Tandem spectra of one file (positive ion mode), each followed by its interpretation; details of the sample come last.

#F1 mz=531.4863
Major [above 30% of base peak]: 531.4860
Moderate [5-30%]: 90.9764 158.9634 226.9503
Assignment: Composition C32H64N2NaO2+; not identified further. This ion alone may not settle the call. Eluted at 11.1 min.

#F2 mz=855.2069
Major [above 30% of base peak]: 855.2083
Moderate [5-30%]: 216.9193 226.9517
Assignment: Likely siloxane background ion. This scan alone may not settle the call. (p = 0.93). Eluted at 10.9 min.

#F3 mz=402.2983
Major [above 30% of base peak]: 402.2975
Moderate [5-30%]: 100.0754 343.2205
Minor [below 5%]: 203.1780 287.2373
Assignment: Best ion formula, uncertain: C23H41NNaO3+. This scan alone may not settle the call. (p = 0.77). Eluted at 7.9 min.
Peaks: 100.0754: C5H10NO+ | 203.1780: C15H23+ | 287.2373: C20H31O+ | 402.2975: C23H41NNaO3+ (precursor)

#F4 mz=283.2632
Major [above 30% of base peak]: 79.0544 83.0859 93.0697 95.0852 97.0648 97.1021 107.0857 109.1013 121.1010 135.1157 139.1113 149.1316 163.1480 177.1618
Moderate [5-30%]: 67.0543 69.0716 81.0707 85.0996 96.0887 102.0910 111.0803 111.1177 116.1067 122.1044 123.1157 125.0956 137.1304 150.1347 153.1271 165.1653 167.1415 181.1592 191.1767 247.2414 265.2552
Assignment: Ion C18H35O2+, likely [M+H]+ of C18H34O2; structure open. Class: Fatty Acyls. (p = 0.85). Eluted at 9.0 min.
Peaks: 67.0543: C5H7+ | 79.0544: C6H7+ | 81.0707: C6H9+ | 83.0859: C6H11+ | 93.0697: C7H9+ | 95.0852: C7H11+ | 97.0648: C6H9O+ | 107.0857: C8H11+ | 109.1013: C8H13+ | 111.0803: C7H11O+ | 121.1010: C9H13+ | 123.1157: C9H15+ | 125.0956: C8H13O+ | 135.1157: C10H15+ | 139.1113: C9H15O+ | 149.1316: C11H17+ | 153.1271: C10H17O+ | 181.1592: C12H21O+ | 247.2414: C18H31+ (2 H2O lost)

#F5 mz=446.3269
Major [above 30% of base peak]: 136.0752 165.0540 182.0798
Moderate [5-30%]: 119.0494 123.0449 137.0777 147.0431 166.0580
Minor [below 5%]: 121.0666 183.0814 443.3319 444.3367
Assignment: Composition C27H44NO4+; not identified further. Class: Carboxylic acids and derivatives. This scan alone may not settle the call. (p = 0.96). Eluted at 8.2 min.
Peaks: 119.0494: C8H7O+ | 136.0752: C8H10NO+ | 147.0431: C9H7O2+ | 165.0540: C9H9O3+

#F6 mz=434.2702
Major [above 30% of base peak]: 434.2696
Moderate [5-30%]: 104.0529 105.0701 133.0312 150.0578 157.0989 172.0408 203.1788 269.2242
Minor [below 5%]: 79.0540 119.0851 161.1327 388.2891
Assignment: Tentatively the lipid FA 18:2 amide of methionine (C23H41NO3S, [M+Na]+). (p = 0.62). Eluted at 8.2 min.
Peaks: 79.0540: C6H7+ | 104.0529: C4H10NS+ | 105.0701: C8H9+ | 119.0851: C9H11+ | 133.0312: C5H9O2S+ | 150.0578: C5H12NO2S+ | 161.1327: C12H17+ | 172.0408: C5H11NNaO2S+ | 203.1788: C15H23+ | 434.2696: C23H41NNaO3S+ (precursor)

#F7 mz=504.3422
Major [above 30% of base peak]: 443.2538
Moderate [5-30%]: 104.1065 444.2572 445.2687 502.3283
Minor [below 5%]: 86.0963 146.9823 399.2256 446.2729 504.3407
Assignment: Ion C24H52NNaO6P+, likely [M+Na]+ of C24H52NO6P; structure open. Some main peaks are unassigned, so the spectrum may be mixed. Eluted at 7.2 min.

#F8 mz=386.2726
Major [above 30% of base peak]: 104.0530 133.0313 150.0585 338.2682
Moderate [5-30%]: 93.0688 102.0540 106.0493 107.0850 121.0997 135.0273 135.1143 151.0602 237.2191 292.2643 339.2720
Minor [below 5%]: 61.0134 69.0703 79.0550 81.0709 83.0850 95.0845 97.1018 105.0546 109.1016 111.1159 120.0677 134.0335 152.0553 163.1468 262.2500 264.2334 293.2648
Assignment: Probably FA 16:1 amide of methionine, C21H39NO3S, as [M+H]+. (p = 0.79). Eluted at 8.0 min.
Peaks: 69.0703: C5H9+ | 83.0850: C6H11+ | 93.0688: C7H9+ | 95.0845: C7H11+ | 102.0540: C4H8NO2+ | 104.0530: C4H10NS+ | 106.0493: C3H8NO3+ | 107.0850: C8H11+ | 111.1159: C8H15+ | 133.0313: C5H9O2S+ | 150.0585: C5H12NO2S+ | 292.2643: C19H34NO+ (C2H6O2S lost) | 338.2682: C20H36NO3+ (CH4S lost)

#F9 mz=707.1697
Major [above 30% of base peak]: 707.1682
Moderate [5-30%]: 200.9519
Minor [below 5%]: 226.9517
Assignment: Likely siloxane background ion. This scan alone may not settle the call. (p = 0.93). Eluted at 10.0 min.

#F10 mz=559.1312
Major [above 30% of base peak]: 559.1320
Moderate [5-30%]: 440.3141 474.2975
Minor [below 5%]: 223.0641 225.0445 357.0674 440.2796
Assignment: Likely siloxane background ion. This scan alone may not settle the call. (p = 0.93). Eluted at 8.9 min.

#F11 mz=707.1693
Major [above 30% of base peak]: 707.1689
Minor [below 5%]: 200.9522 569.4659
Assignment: Likely siloxane background ion. This scan alone may not settle the call. (p = 0.93). Eluted at 10.0 min.

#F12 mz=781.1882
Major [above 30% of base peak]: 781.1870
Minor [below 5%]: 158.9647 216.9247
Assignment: Likely siloxane background ion. This scan alone may not settle the call. (p = 0.93). Eluted at 10.5 min.

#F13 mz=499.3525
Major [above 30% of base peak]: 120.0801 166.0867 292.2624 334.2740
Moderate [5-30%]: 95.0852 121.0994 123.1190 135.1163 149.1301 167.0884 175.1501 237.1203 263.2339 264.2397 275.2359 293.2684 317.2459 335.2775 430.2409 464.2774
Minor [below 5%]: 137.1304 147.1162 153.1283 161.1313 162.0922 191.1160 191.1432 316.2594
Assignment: Best ion formula, uncertain: C30H47N2O4+. Class: Carboxylic acids and derivatives. (p = 0.80). Eluted at 8.0 min.
Peaks: 95.0852: C7H11+ | 120.0801: C8H10N+ | 135.1163: C10H15+ | 161.1313: C12H17+ | 166.0867: C9H12NO2+ | 191.1432: C13H19O+ | 263.2339: C13H31N2O3+ | 275.2359: C19H31O+ | 292.2624: C19H34NO+ | 317.2459: C21H33O2+ | 334.2740: C21H36NO2+

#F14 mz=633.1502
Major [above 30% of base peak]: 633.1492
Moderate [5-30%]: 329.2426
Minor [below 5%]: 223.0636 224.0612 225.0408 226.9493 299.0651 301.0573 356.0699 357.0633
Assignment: Likely siloxane background ion. This scan alone may not settle the call. (p = 0.93). Eluted at 9.5 min.

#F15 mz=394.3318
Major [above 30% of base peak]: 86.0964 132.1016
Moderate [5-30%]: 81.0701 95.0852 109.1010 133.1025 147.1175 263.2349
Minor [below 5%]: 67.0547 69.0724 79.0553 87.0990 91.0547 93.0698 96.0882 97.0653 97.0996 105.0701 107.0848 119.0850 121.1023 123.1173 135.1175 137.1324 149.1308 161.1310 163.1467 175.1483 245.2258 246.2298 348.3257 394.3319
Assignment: Probably FA 18:2 amide of leucine, C24H43NO3, as [M+H]+. (p = 0.84). Eluted at 8.5 min.
Peaks: 81.0701: C6H9+ | 86.0964: C5H12N+ | 95.0852: C7H11+ | 109.1010: C8H13+ | 123.1173: C9H15+ | 132.1016: C6H14NO2+ | 147.1175: C11H15+ | 394.3319: C24H44NO3+ (precursor)

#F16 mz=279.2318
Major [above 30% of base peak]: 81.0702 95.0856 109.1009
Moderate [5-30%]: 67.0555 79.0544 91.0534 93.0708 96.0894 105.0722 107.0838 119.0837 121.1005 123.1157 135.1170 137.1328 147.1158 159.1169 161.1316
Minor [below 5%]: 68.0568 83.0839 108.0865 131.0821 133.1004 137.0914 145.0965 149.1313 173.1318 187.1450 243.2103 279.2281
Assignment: Probably FA 18:3, C18H30O2, as [M+H]+. (p = 0.82). Eluted at 8.2 min.
Peaks: 79.0544: C6H7+ | 81.0702: C6H9+ | 91.0534: C7H7+ | 95.0856: C7H11+ | 109.1009: C8H13+ | 121.1005: C9H13+ | 123.1157: C9H15+ | 135.1170: C10H15+ | 137.1328: C10H17+ | 147.1158: C11H15+ | 161.1316: C12H17+ | 279.2281: C18H31O2+ (precursor)

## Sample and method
Source given for the study: food metagenome
MS platform: maXis
This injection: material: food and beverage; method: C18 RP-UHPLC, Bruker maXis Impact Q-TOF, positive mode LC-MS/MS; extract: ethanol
Study: Global Foodomics dataset 3500
Keywords: food
Repository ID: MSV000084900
